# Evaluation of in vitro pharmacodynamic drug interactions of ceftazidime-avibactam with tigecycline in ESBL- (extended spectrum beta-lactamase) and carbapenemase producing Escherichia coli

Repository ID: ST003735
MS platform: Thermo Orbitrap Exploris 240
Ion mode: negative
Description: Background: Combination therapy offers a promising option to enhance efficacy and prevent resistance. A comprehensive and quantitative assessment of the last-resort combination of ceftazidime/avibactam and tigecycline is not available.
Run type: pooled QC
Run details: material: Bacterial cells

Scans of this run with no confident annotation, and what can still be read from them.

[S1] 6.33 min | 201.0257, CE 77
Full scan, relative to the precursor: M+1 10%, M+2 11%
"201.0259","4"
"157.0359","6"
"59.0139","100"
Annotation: Formula candidates: C5H13O4S2-, score 0.14.

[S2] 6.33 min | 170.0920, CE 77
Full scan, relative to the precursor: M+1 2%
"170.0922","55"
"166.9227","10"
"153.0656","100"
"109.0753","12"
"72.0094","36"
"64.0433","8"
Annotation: Neutral losses: NH3 to 153.0656.

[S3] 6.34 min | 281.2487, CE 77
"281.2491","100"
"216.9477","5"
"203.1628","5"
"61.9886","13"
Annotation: The ion is C18H33O2-. The spectrum may be mixed.

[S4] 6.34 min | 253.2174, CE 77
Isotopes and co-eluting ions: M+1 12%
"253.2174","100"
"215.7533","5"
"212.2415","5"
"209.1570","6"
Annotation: C16H29O2-; most likely C16H30O2 as [M-H]-. No structure assigned.

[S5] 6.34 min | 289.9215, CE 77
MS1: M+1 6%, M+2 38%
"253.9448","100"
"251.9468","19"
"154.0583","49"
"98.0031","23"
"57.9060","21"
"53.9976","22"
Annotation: Reads as inorganic or metal-containing ion.

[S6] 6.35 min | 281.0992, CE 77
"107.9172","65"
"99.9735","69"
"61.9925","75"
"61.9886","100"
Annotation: Ion formula probably C9H17N2O8-. This scan alone may not settle the call. The spectrum may be mixed.

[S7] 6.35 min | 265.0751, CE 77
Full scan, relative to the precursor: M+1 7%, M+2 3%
"218.7988","13"
"138.0768","14"
"101.1367","14"
"77.8969","14"
"59.0140","100" (C2H3O2-)
Annotation: Ion formula probably C10H17O6S-. This scan alone may not settle the call.

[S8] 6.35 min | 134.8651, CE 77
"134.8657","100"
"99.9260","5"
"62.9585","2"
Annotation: Reads as inorganic or metal-containing ion. The spectrum may be mixed.

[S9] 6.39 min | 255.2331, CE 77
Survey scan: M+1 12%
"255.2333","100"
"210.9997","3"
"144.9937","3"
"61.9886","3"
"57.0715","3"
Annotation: The ion is C16H31O2-.

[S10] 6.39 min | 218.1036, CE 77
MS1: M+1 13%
"188.0597","33"
"168.8933","31"
"146.0825","94" (C6H12NO3- (*NC(=O)C(O)C(C)(C)CO))
"88.0406","100" (C3H6NO2-)
"71.0501","40" (C4H7O- (*C(C)(C)CO))
"71.0134","28" (C3H3O2-)
"60.0175","35"
"59.0140","84" (C2H3O2- acetate or sugar cross-ring ion)
Annotation: Likely pantothenic acid, CC(C)(CO)C(O)C(=O)NCCC(=O)O (C9H17NO5, [M-H]-). Class: Organooxygen compounds.
Chance of each structure for C9H17NO5 [M-H]-: pantothenic acid, CC(C)(CO)C(O)C(=O)NCCC(=O)O: 0.90 | not listed: 0.10

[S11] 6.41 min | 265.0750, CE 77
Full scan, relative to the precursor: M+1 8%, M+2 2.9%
"200.1348","19"
"125.9173","19"
"106.9520","20"
"98.9225","19"
"59.0139","100" (C2H3O2-)
Annotation: C10H17O6S-; most likely C10H18O6S as [M-H]-. No structure assigned. This scan alone may not settle the call.

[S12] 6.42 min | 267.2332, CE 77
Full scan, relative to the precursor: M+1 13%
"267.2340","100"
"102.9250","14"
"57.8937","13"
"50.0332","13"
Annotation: The ion is C17H31O2-.

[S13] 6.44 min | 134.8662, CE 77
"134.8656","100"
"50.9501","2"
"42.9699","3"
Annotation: Reads as inorganic or metal-containing ion. This scan alone may not settle the call. The spectrum may be mixed.

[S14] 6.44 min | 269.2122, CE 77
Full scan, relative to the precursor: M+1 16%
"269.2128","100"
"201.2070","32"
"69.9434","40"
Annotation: Ion formula probably C16H29O3-. This scan alone may not settle the call.

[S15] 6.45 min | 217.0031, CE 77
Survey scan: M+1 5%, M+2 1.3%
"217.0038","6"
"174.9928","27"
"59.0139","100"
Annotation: Neutral losses: C2H2O to 174.9928. Formula candidates: C4H11O6P2-, score 0.27.
